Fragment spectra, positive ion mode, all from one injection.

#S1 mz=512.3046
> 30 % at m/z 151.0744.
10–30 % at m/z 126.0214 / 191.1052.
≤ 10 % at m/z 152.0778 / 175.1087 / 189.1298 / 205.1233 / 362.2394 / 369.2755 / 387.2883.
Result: C27H46NO6S+; most likely C27H45NO6S as [M+H]+. No structure assigned. Estimated probability 0.84. Observed at 6.1 min.
Structure candidates for C27H45NO6S [M+H]+, most likely first: Cc1c(O)cc2c(c1C)OC(C)(CCCC(C)CCCC(C)CCC(=O)NCCS(=O)(=O)O)CC2 (in silico), p=0.17; none of these, p=0.83
Peaks: 126.0214 = C2H8NO3S+; 151.0744 = C9H11O2+; 191.1052 = C12H15O2+

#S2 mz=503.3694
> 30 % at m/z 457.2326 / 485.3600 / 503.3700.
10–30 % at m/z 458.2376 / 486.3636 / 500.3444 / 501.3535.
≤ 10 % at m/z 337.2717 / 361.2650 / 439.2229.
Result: Tentative composition C31H51O5+. A better scan would help confirm this. Observed at 6.2 min.

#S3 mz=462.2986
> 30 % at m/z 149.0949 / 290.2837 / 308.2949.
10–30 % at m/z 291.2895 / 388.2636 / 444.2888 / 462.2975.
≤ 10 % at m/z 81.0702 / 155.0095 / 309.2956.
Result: Probably LPE O-18:3, C23H44NO6P, as [M+H]+. Estimated probability 0.86. Observed at 6.4 min.
Peaks: 81.0702 = C6H9+; 149.0949 = C10H13O+; 155.0095 = C3H8O5P+; 290.2837 = C20H36N+ (loss of C3H9O6P); 308.2949 = C20H38NO+ (loss of C3H7O5P); 462.2975 = C23H45NO6P+ (precursor)

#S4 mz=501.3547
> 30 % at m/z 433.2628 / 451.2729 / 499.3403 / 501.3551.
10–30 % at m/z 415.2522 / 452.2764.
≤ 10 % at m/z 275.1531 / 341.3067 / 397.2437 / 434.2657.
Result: Tentative composition C29H50NaO5+. Another ion of the same compound would help confirm this. Observed at 6.9 min.

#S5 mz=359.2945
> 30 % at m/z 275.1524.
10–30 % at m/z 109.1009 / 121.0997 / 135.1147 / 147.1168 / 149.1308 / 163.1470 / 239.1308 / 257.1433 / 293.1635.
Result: The ion is C24H39O2+. A better scan would help confirm this. Much of the strong signal is not assigned to this ion. Observed at 7.0 min.

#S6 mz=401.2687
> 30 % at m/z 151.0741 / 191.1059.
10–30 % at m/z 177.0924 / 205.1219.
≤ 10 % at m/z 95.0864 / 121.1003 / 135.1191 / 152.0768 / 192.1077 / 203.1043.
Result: [M+H]+ of C25H36O4; best candidate, uncertain: 11'-carboxy-gamma-tocotrienol, CC(=CCCC1(C)CCc2cc(O)c(C)c(C)c2O1)CCC=C(C)CCC(=O)O. Estimated probability 0.54. Observed at 7.1 min.
Structure candidates for C25H36O4 [M+H]+, most likely first: 11'-carboxy-gamma-tocotrienol, CC(=CCCC1(C)CCc2cc(O)c(C)c(C)c2O1)CCC=C(C)CCC(=O)O, p=0.54; none of these, p=0.46
Peaks: 121.1003 = C9H13+; 151.0741 = C9H11O2+; 191.1059 = C12H15O2+; 203.1043 = C13H15O2+ (loss of C12H22O2); 205.1219 = C13H17O2+ (loss of C12H20O2)

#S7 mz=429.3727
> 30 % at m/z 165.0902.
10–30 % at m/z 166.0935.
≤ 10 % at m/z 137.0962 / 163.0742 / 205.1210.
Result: C29H49O2+; most likely C29H48O2 as [M+H]+. No structure assigned. Estimated probability 0.85. Observed at 7.4 min.
Structure candidates for C29H48O2 [M+H]+, most likely first: Cc1c(C)c2c(c(C)c1O)CCC(C)(C=CCC(C)CCCC(C)CCCC(C)C)O2, p=0.19; Cc1c(C)c2c(c(C)c1O)CCC(C)(CCCC(C)CCCC(C)CCC1CC1C)O2, p=0.05; C=C(C)C(CCC(C)CCCC(C)C)CCC1(C)CCc2c(C)c(O)c(C)c(C)c2O1, p=0.04; CCCCCCCCCCCCCC=CCC1(C)CCc2c(C)c(O)c(C)c(C)c2O1, p=0.03; none of these, p=0.69
Peaks: 137.0962 = C9H13O+; 165.0902 = C10H13O2+; 205.1210 = C13H17O2+

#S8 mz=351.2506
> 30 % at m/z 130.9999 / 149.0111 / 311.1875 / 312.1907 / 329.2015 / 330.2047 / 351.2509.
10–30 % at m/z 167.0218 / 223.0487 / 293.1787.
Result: The ion is C19H36NaO4+. Another ion of the same compound would help confirm this. Much of the strong signal is not assigned to this ion. Observed at 7.4 min.

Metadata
Species: Mus musculus
Instrument: impact
Study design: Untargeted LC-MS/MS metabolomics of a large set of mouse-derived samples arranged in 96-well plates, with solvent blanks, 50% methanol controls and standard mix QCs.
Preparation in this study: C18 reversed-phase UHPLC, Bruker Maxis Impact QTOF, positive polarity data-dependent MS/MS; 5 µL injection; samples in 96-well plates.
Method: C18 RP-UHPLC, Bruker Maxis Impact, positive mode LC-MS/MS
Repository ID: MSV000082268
